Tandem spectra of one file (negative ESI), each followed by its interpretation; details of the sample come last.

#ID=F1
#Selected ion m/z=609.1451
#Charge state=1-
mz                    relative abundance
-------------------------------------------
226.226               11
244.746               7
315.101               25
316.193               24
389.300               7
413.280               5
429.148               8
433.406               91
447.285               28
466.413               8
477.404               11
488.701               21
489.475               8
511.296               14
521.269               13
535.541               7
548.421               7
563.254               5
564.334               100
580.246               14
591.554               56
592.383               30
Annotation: Ion formula probably C27H29O16-. Much of the strong signal is not assigned to this ion. RT 2750 s. CE 35.

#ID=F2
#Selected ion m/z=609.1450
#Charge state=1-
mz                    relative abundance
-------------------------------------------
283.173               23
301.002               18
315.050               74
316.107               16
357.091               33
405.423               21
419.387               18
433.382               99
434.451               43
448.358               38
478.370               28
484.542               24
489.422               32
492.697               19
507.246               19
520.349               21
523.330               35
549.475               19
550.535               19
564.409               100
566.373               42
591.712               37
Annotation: Ion formula probably C27H29O16-. Much of the strong signal is not assigned to this ion. RT 2752 s. CE 35.

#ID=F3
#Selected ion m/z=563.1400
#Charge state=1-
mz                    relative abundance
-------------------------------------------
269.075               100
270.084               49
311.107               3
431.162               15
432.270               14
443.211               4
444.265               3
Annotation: Ion formula probably C26H27O14-. A better scan would help confirm this. Much of the strong signal is not assigned to this ion. RT 2754 s. CE 35.

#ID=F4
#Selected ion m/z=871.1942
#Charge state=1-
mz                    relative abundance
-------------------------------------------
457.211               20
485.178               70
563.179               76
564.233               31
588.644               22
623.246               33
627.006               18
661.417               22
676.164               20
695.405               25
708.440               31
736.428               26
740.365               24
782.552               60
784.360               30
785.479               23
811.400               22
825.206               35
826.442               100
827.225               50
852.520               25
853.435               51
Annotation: Ion formula probably C40H39O22-. Much of the strong signal is not assigned to this ion. RT 2755 s. CE 35.

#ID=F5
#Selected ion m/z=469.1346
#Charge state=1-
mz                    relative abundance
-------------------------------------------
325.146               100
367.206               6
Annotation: Ion C21H25O12-, likely [M-H]- of C21H26O12; structure open. A better scan would help confirm this. RT 2756 s. CE 35.

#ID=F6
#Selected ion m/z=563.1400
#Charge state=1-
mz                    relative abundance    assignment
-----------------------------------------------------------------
269.066               100                   C12H13O7-
270.182               46
311.074               3
431.185               15
432.210               14
443.095               3
444.212               2
Annotation: Ion formula probably C26H27O14-. A better scan would help confirm this. RT 2756 s. CE 35.
Candidates for C26H28O14 [M-H]-, with the chance of each: 0.21 Apiin, O=c1cc(-c2ccc(O)cc2)oc2cc(OC3OC(CO)C(O)C(O)C3OC3OCC(O)(CO)C3O)cc(O)c12; 0.05 O=c1cc(-c2ccc(O)cc2)oc2cc(OC3OC(CO)C(OC4OCC(O)(CO)C4O)C(O)C3O)cc(O)c12; 0.04 O=c1cc(-c2ccc(OC3OC(CO)C(OC4OC(CO)C(O)C4O)C(O)C3O)cc2)oc2cc(O)cc(O)c12; 0.03 O=c1cc(-c2ccc(O)cc2)oc2cc(OC3OC(CO)C(O)C(O)C3OC3OCC(O)C(O)C3O)cc(O)c12; 0.03 lucidin 3-O-beta-primveroside, O=C1c2ccccc2C(=O)c2c1cc(OC1OC(COC3OCC(O)C(O)C3O)C(O)C(O)C1O)c(CO)c2O; 0.64 not listed

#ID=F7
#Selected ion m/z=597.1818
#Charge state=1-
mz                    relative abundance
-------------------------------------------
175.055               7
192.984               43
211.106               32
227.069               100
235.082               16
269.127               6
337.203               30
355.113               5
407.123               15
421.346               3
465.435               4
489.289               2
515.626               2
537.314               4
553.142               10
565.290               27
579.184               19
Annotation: Ion formula probably C27H33O15-. RT 2756 s. CE 35.

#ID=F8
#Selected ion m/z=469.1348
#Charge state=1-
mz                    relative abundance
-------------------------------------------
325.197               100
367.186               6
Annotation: Composition C21H25O12-; not identified further. A better scan would help confirm this. Much of the strong signal is not assigned to this ion. RT 2757 s. CE 35.

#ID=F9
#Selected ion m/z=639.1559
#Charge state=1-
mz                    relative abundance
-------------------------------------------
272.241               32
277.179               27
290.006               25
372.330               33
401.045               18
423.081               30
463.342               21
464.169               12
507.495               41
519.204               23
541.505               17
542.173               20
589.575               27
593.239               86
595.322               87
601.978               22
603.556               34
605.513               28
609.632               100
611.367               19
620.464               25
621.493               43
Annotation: Ion formula probably C28H31O17-. Much of the strong signal is not assigned to this ion. RT 2758 s. CE 35.

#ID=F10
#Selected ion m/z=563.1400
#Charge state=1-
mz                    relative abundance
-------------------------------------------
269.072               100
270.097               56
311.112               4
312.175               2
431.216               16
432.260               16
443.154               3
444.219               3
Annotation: Ion formula probably C26H27O14-. A better scan would help confirm this. Much of the strong signal is not assigned to this ion. RT 2759 s. CE 35.

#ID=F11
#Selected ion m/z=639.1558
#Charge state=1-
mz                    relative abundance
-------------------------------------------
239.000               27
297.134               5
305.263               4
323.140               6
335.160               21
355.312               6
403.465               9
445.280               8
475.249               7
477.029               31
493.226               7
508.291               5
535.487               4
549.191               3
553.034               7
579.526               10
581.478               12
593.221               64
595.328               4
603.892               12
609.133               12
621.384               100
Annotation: Ion formula probably C28H31O17-. A better scan would help confirm this. Much of the strong signal is not assigned to this ion. RT 2760 s. CE 35.

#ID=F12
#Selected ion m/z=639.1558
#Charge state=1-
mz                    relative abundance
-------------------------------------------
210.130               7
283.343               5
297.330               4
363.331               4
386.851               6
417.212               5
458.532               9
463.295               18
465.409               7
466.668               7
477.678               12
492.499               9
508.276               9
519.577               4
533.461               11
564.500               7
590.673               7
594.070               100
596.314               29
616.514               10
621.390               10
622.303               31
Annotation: Ion formula probably C28H31O17-. Much of the strong signal is not assigned to this ion. RT 2761 s. CE 35.

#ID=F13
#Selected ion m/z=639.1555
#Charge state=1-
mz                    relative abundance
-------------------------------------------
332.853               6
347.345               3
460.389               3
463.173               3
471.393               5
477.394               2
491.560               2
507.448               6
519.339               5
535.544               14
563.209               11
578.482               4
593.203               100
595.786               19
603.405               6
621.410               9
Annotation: Ion formula probably C28H31O17-. A better scan would help confirm this. Much of the strong signal is not assigned to this ion. RT 2762 s. CE 35.

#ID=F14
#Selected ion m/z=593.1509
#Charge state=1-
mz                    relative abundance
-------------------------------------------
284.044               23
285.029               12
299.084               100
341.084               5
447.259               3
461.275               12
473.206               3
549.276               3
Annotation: Composition C27H29O15-; not identified further. A better scan would help confirm this. RT 2762 s. CE 35.

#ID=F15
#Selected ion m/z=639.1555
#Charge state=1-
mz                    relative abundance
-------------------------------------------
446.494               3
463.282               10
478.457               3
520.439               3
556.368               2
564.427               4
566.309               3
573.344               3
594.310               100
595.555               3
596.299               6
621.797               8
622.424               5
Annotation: Ion formula probably C28H31O17-. Much of the strong signal is not assigned to this ion. RT 2763 s. CE 35.

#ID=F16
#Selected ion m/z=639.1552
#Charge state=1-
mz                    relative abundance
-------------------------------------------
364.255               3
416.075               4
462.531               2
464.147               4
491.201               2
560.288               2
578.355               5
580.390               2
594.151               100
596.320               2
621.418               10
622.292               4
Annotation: Ion formula probably C28H31O17-. A better scan would help confirm this. Much of the strong signal is not assigned to this ion. RT 2764 s. CE 35.

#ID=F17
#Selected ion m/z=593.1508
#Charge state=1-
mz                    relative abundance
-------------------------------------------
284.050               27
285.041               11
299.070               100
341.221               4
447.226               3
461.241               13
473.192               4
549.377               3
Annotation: Ion formula probably C27H29O15-. A better scan would help confirm this. RT 2765 s. CE 35.

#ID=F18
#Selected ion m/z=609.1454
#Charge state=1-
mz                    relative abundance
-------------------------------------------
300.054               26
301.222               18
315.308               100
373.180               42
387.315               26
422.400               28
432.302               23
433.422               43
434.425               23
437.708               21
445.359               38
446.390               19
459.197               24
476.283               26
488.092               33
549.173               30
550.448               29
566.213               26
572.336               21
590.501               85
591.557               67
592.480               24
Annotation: Ion formula probably C27H29O16-. Much of the strong signal is not assigned to this ion. RT 2767 s. CE 35.

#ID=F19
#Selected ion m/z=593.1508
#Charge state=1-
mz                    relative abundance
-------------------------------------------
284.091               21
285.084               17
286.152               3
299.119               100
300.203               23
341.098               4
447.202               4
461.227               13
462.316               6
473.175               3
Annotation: Ion formula probably C27H29O15-. A better scan would help confirm this. Much of the strong signal is not assigned to this ion. RT 2768 s. CE 35.

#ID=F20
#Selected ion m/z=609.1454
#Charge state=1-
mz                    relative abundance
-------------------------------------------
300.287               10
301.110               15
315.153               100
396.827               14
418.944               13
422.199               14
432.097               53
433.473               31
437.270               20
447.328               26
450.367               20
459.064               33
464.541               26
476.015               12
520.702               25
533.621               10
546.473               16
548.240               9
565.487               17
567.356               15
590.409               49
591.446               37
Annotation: Composition C27H29O16-; not identified further. A better scan would help confirm this. Much of the strong signal is not assigned to this ion. RT 2769 s. CE 35.

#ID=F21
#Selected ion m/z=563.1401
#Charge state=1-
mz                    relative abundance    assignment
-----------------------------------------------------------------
269.016               100                   C7H9O11-
311.152               3
431.164               17
443.206               5
Annotation: Ion C26H27O14-, likely [M-H]- of C26H28O14; structure open. A better scan would help confirm this. RT 2769 s. CE 35.

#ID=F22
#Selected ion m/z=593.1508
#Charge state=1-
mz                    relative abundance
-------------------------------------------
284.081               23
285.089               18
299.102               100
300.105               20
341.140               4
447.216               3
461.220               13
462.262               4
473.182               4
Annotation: Ion formula probably C27H29O15-. A better scan would help confirm this. Much of the strong signal is not assigned to this ion. RT 2770 s. CE 35.

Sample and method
Listed for the study as a whole: Petroselinum crispum, blank sample
Acquired on: LTQ-FT (Thermo Fisher Scientific)
Sample metadata: treatment: cultivation shelf grown; cultivar: Paramount; tissue: shoot; organism: Petroselinum crispum
Dataset: LC-MS analysis of parsley
